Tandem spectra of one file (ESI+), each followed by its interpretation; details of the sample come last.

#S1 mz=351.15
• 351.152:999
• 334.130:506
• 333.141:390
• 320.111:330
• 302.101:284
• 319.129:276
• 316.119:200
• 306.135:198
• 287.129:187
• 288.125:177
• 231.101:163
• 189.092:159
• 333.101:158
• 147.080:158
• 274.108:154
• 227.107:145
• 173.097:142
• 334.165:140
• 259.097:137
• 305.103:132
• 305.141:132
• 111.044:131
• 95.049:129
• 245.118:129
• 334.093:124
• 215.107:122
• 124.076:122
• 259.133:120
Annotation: Unassigned. Retention time: 3.5 min.

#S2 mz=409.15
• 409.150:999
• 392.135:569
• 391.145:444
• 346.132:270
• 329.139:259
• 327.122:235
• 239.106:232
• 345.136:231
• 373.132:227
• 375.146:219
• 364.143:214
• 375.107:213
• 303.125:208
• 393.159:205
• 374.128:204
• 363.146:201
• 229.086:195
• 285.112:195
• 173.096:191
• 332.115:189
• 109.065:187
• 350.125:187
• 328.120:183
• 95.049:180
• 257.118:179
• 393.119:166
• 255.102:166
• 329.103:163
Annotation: No confident match or formula. Retention time: 3.5 min.

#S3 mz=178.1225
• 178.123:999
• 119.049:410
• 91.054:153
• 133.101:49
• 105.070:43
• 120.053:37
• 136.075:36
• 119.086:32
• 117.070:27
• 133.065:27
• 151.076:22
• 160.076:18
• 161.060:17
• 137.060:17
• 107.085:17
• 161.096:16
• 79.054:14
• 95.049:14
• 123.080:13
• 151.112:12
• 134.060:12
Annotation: Small ions: 119.086 C9H11+, 105.070 C8H9+, 91.054 C7H7+. Commonly read as 91.054 (benzyl or tropylium), though other structures fit. Retention time: 3.5 min.

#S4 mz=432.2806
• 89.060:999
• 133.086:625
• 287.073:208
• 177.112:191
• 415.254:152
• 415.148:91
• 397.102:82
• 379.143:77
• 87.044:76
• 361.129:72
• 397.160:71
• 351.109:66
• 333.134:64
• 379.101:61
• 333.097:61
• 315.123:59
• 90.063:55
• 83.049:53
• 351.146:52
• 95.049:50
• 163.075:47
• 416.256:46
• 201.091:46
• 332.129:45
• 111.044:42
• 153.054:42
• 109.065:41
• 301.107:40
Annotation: Small ions: 89.060 C4H9O2+, 87.044 C4H7O2+. Commonly read as 89.060 (polyethylene glycol unit), though other structures fit. Retention time: 3.5 min.

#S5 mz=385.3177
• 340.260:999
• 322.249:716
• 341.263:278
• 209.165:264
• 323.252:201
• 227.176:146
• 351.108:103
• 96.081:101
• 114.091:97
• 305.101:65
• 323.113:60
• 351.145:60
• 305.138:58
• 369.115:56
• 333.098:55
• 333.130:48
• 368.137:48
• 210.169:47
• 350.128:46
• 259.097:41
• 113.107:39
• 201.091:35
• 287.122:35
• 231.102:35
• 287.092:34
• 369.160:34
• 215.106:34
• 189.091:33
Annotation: Small ions: 96.081 C6H10N+. Retention time: 3.5 min.

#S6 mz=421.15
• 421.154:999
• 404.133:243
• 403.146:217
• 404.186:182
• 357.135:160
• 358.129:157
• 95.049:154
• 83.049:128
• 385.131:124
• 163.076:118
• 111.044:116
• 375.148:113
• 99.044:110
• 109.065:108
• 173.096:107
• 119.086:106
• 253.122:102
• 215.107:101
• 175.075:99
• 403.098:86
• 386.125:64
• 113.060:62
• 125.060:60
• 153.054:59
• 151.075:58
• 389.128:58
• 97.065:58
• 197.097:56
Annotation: Small ions: 119.086 C9H11+. Retention time: 3.5 min.

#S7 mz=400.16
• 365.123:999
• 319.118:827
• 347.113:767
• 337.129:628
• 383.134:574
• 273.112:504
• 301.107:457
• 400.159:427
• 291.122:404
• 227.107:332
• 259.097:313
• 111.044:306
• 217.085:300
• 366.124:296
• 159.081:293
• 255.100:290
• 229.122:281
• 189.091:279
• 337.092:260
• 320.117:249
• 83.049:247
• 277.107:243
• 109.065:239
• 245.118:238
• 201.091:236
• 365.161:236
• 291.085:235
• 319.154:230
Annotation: Unknown. Retention time: 3.5 min.

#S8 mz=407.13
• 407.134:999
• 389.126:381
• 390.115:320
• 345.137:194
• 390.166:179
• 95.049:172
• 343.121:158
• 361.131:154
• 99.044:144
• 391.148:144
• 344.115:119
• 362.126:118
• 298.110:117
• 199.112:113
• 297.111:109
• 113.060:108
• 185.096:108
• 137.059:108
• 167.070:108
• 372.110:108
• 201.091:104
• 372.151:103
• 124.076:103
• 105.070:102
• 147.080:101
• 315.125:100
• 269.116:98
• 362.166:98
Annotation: Small ions: 105.070 C8H9+. Retention time: 3.6 min.

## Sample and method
Source given for the study: environmental samples
MS platform: Q Exactive
Preparation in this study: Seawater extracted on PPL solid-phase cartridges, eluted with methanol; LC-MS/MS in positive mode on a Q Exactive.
Method: positive mode
Extract: PPL solid-phase extraction
Material: seawater dissolved organic matter
Project: Marine DOM Hawaii K-Bay Survey
Accession: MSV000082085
